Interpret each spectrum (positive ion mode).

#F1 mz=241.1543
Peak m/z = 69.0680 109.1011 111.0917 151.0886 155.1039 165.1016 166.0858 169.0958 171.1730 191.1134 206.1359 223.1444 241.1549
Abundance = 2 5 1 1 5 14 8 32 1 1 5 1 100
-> Ion formula probably C12H21N2O3+. Elutes at 14.7 min.

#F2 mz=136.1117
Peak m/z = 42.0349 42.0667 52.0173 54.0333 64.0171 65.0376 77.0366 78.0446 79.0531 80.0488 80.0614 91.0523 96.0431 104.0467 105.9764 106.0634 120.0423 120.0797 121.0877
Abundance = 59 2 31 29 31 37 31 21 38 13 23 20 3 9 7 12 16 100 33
assignment = - - [C3H2N+ (C6H12 lost)] [C3H4N+ (C6H10 lost)] [C4H2N+ (C5H12 lost)] [C5H5+ (C4H9N lost)] - - [C6H7+ (C3H7N lost)] [C5H6N+ (C4H8 lost)] - - - - - - - [C8H10N+ (CH4 lost)] [C8H11N+•]
-> Ion formula C9H14N+; adduct and structure open. This scan alone may not settle the call. (p = 0.98). Elutes at 14.8 min.

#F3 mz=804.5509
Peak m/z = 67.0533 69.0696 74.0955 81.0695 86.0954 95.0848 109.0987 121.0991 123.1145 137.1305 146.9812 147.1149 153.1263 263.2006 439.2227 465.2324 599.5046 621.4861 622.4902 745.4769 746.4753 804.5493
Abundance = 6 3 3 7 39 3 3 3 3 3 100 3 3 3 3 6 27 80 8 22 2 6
assignment = [C5H7+] - - [C6H9+] [C5H12N+] - - - - - [C2H5NaO4P+] - - - - - - - - [C41H71NaO8P+ (C3H9N lost)] - [C44H80NNaO8P+ precursor]
-> Tentatively the lipid PC 36:4 (C44H80NO8P, [M+Na]+). (p = 0.59). Elutes at 15.0 min.

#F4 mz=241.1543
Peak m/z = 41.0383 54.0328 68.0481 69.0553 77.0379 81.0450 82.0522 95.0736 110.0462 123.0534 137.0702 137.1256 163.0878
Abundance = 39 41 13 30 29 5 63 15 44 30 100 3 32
assignment = [C3H5+] [C3H4N+ (C9H17NO3 lost)] - - [C6H5+ (C6H16N2O3 lost)] [C4H5N2+ (C8H16O3 lost)] - - - - [C7H9N2O+ (C5H12O2 lost)] - -
-> C12H21N2O3+; most likely C12H20N2O3 as [M+H]+. No structure assigned. (p = 0.76). Elutes at 14.7 min.
Structure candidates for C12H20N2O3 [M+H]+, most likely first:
Neohydroxyaspergillic Acid, CC(C)Cc1ncc(C(O)C(C)C)n(O)c1=O (30%)
not listed (70%)

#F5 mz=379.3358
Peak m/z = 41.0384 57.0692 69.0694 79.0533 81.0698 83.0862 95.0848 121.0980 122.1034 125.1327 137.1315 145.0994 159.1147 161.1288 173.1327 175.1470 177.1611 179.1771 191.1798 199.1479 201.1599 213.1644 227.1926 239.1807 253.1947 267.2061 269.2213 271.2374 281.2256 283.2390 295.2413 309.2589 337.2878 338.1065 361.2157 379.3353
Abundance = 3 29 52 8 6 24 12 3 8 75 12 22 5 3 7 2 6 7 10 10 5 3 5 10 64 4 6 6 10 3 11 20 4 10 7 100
assignment = [C3H5+] [C4H9+] [C5H9+] [C6H7+] [C6H9+] [C6H11+] [C7H11+] - - [C9H17+] [C10H17+] - - - [C13H17+] - - - [C14H23+ (C14H20 lost)] [C15H19+ (C13H24 lost)] - [C16H21+ (C12H22 lost)] - - [C19H25+ (C9H18 lost)] - - - [C21H29+ (C7H14 lost)] - [C22H31+ (C6H12 lost)] - [C25H37+ (C3H6 lost)] - - [C28H43+ precursor]
-> Tentatively Ergosterol, CC(C)C(C)C=CC(C)C1CCC2C3=CC=C4CC(O)CCC4(C)C3CCC21C (C28H44O, [M+H-H2O]+). This scan alone may not settle the call. (p = 0.68). Elutes at 15.1 min.
Structure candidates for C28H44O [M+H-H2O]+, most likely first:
Ergosterol, CC(C)C(C)C=CC(C)C1CCC2C3=CC=C4CC(O)CCC4(C)C3CCC21C (68%)
not listed (32%)

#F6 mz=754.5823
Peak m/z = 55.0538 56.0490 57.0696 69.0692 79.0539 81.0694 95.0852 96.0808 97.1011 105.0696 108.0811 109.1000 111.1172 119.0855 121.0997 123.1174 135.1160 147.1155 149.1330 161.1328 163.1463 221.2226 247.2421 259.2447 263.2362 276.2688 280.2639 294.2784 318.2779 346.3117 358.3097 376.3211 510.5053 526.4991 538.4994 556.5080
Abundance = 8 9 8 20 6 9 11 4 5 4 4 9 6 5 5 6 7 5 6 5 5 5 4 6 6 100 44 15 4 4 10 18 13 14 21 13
assignment = [C4H7+] [C3H6N+] [C4H9+] [C5H9+] [C6H7+] [C6H9+] [C7H11+] [C6H10N+] [C7H13+] [C8H9+] [C7H10N+] [C8H13+] [C8H15+] [C9H11+] - [C9H15+] [C10H15+] - [C11H17+] [C12H17+] - - - - [C18H31O+] [C19H34N+] [C18H34NO+] [C19H36NO+] [C21H36NO+] [C23H40NO+] [C24H40NO+] [C24H42NO2+] - [C36H64NO+] - [C37H66NO2+ (C6H14O7 lost)]
-> C43H80NO9+; most likely C43H79NO9 as [M+H]+. No structure assigned. (p = 0.89). Elutes at 14.9 min.

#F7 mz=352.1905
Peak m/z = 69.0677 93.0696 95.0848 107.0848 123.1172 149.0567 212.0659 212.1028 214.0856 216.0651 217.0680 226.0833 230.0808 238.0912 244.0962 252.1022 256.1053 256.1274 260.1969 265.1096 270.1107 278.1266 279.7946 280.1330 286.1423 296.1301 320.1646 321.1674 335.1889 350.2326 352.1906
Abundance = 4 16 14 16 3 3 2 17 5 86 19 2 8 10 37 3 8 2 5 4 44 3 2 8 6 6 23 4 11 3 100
assignment = - [C7H9+] [C7H11+] [C8H11+] - - - - [C13H12NO2+ (C9H14O lost)] [C12H10NO3+ (C10H16 lost)] - - [C13H12NO3+ (C9H14 lost)] - [C14H14NO3+ (C8H12 lost)] - - - - - [C16H16NO3+ (C6H10 lost)] - - [C18H18NO2+ (C4H8O lost)] [C17H20NO3+ (C5H6 lost)] - [C21H22NO2+ (CH4O lost)] - [C22H25NO2+•] - [C22H26NO3+ precursor]
-> Ion formula probably C22H26NO3+. (p = 0.55). Elutes at 14.8 min.

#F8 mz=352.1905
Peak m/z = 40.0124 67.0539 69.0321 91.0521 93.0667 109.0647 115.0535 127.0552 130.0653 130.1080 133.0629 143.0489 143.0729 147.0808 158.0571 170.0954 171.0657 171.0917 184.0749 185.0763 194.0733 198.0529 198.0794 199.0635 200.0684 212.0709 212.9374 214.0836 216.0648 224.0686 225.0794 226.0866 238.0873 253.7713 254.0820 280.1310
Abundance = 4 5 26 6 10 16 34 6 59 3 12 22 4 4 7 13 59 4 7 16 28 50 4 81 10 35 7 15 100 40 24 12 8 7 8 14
assignment = - [C5H7+] - - - [C7H9O+] [C9H7+] - [C9H8N+] - - [C10H7O+] - - - [C12H12N+ (C10H14O3 lost)] - - [C12H10NO+ (C10H16O2 lost)] - [C14H10O+•] - - [C12H9NO2+•] - [C13H10NO2+ (C9H16O lost)] - - [C12H10NO3+ (C10H16 lost)] - - [C14H12NO2+ (C8H14O lost)] - - [C15H12NO3+ (C7H14 lost)] -
-> Ion formula probably C22H26NO3+. (p = 0.81). Elutes at 14.8 min.

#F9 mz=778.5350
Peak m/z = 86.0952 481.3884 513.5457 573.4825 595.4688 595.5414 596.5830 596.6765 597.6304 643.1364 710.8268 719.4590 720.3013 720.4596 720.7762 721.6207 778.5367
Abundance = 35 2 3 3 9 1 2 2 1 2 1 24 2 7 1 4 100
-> Ion formula C42H78NNaO8P+; adduct and structure open. This scan alone may not settle the call. Elutes at 14.8 min.

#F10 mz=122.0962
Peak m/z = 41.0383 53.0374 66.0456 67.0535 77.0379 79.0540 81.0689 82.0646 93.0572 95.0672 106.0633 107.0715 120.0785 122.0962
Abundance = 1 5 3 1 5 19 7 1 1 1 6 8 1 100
assignment = [C3H5+ (C5H7N lost)] - - - [C6H5+ (C2H7N lost)] [C6H7+ (C2H5N lost)] [C6H9+ (C2H3N lost)] [C5H8N+ (C3H4 lost)] - - - - - [C8H12N+ precursor]
-> Ion formula C8H12N+; adduct and structure open. This scan alone may not settle the call. (p = 0.98). Elutes at 14.8 min.

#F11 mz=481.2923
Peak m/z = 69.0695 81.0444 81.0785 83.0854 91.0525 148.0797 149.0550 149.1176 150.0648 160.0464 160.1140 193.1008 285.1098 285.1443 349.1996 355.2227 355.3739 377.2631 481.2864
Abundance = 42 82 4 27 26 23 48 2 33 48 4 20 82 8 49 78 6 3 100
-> By mass alone: 83.0854 C6H11+, 81.0444 C4H5N2+, 69.0695 C5H9+. No confident formula. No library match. Elutes at 15.1 min.

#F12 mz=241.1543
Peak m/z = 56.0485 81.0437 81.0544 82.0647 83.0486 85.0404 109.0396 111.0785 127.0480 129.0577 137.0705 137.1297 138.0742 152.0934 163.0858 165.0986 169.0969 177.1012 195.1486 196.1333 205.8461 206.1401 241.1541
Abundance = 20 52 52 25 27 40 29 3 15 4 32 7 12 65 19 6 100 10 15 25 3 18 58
assignment = [C3H6N+ (C9H15NO3 lost)] [C4H5N2+ (C8H16O3 lost)] - [C5H8N+ (C7H13NO3 lost)] [C5H7O+ (C7H14N2O2 lost)] [C3H5N2O+ (C9H16O2 lost)] [C5H5N2O+ (C7H16O2 lost)] - - - [C7H9N2O+ (C5H12O2 lost)] - - [C8H12N2O+•] [C9H11N2O+ (C3H10O2 lost)] - [C8H13N2O2+ (C4H8O lost)] [C10H13N2O+ (C2H8O2 lost)] [C11H19N2O+ (CH2O2 lost)] [C11H18NO2+ (CH3NO lost)] - [C12H18N2O+•] [C12H21N2O3+ precursor]
-> C12H21N2O3+; most likely C12H20N2O3 as [M+H]+. No structure assigned. (p = 0.79). Elutes at 14.7 min.
Structure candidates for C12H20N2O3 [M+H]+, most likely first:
CCC(C)(O)c1cnc(CC(C)C)c(=O)n1O (21%)
Neohydroxyaspergillic Acid, CC(C)Cc1ncc(C(O)C(C)C)n(O)c1=O (19%)
6-(1-methoxypropan-2-yloxy)-2-propoxypyridin-3-amine, CCCOc1nc(OC(C)COC)ccc1N (4%)
not listed (56%)

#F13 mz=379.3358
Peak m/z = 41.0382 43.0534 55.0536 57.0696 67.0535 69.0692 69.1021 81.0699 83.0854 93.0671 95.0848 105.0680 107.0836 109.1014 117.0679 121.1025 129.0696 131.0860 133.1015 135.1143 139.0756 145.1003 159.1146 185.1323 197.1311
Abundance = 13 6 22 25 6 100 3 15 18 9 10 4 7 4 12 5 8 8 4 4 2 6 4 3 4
assignment = [C3H5+] [C3H7+] [C4H7+] [C4H9+] [C5H7+] [C5H9+] - [C6H9+] [C6H11+] - [C7H11+] - - - - - [C10H9+] [C10H11+] - - - [C11H13+] - - -
-> Ion formula C28H43+; adduct and structure open. This scan alone may not settle the call. (p = 0.98). Elutes at 15.1 min.
Structure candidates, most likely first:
Ergosterol, CC(C)C(C)C=CC(C)C1CCC2C3=CC=C4CC(O)CCC4(C)C3CCC21C as [M+H-H2O]+ (23%)
CC(C)C(C)C=CC(C)C1CCC2C3C(O)C=C4CC(O)CCC4(C)C3CCC12C as [M+H-2H2O]+ (7%)
CC1=C(C=CC2=CCCC3(C)C2CCC3C(C)C=CC(C)C(C)C)CC(O)CC1 as [M+H-H2O]+ (4%)
ergosta-7,22-diene-3beta,6beta-diol, CC(C)C(C)C=CC(C)C1CCC2C3=CC(O)C4CC(O)CCC4(C)C3CCC21C as [M+H-2H2O]+ (3%)
not listed (63%)

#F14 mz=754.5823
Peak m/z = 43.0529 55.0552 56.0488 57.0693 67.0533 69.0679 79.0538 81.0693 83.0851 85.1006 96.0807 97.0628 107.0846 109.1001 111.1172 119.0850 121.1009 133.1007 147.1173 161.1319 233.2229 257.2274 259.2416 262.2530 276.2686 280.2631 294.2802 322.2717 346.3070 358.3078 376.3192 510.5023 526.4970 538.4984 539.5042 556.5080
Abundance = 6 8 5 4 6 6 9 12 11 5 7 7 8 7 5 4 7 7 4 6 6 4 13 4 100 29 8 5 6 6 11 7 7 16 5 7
assignment = - - [C3H6N+] [C4H9+] [C5H7+] - [C6H7+] [C6H9+] [C6H11+] [C6H13+] [C6H10N+] - [C8H11+] [C8H13+] [C8H15+] [C9H11+] [C9H13+] [C10H13+] [C11H15+] [C12H17+] - - [C19H31+] - [C19H34N+] [C18H34NO+] [C19H36NO+] - - - [C24H42NO2+] [C36H64N+] [C36H64NO+] - - [C37H66NO2+ (C6H14O7 lost)]
-> C43H80NO9+; most likely C43H79NO9 as [M+H]+. No structure assigned. (p = 0.88). Elutes at 15.0 min.

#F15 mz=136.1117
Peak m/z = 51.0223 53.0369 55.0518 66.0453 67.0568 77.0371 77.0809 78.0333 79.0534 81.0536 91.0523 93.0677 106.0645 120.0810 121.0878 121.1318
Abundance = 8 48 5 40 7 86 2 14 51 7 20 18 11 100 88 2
assignment = [C4H3+ (C5H11N lost)] - - - - - - [C5H4N+ (C4H10 lost)] [C6H7+ (C3H7N lost)] - - - [C7H8N+ (C2H6 lost)] [C8H10N+ (CH4 lost)] [C8H11N+•] -
-> Ion formula C9H14N+; adduct and structure open. This scan alone may not settle the call. (p = 0.98). Elutes at 14.8 min.

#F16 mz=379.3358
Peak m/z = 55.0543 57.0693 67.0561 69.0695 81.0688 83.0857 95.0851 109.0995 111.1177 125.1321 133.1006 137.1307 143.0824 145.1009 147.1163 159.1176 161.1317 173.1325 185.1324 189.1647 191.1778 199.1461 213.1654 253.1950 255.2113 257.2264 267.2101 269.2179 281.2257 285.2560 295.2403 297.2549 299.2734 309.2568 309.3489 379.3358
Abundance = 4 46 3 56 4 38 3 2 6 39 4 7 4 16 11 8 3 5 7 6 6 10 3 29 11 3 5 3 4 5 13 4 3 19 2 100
assignment = [C4H7+] [C4H9+] - [C5H9+] [C6H9+] [C6H11+] [C7H11+] - - [C9H17+] [C10H13+] - - [C11H13+] [C11H15+] - [C12H17+] [C13H17+] [C14H17+ (C14H26 lost)] - - - - [C19H25+ (C9H18 lost)] [C19H27+ (C9H16 lost)] [C19H29+ (C9H14 lost)] [C20H27+ (C8H16 lost)] - [C21H29+ (C7H14 lost)] [C21H33+ (C7H10 lost)] [C22H31+ (C6H12 lost)] - [C22H35+ (C6H8 lost)] [C23H33+ (C5H10 lost)] - [C28H43+ precursor]
-> [M+H-H2O]+ of C28H44O; probably Ergosterol, CC(C)C(C)C=CC(C)C1CCC2C3=CC=C4CC(O)CCC4(C)C3CCC21C or a near isomer. Class: Steroids and steroid derivatives. (p = 0.75). Elutes at 15.0 min.
Structure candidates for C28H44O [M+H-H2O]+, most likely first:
Ergosterol, CC(C)C(C)C=CC(C)C1CCC2C3=CC=C4CC(O)CCC4(C)C3CCC21C (35%)
not listed (65%)

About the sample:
Organism or sample type: Aspergillus section Flavi
Instrument: Agilent Quadrupole Time-of-Flight LC/MS
Run details: extract: isopropanol:ethyl acetate (1:3) with 1% formic acid; medium: Czapek yeast agar (CYA); material: agar culture plugs; time: 7 days
Study: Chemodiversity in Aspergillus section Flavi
